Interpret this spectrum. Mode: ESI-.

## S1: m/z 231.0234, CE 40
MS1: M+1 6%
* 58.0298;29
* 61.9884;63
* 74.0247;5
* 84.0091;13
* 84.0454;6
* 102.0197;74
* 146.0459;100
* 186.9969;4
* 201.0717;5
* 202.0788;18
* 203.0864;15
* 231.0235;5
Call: By mass alone: 102.0197 C3H4NO3-. It comes off at 202 s.

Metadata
Acquired on: Thermo Orbitrap Exploris 120
This injection: run type: pooled QC; material: Tumor cells; chromatography: HILIC; Atlantis Premier BEH Z-HILIC Column (2.1 × 100 mm, 1.7 μm)
Dataset: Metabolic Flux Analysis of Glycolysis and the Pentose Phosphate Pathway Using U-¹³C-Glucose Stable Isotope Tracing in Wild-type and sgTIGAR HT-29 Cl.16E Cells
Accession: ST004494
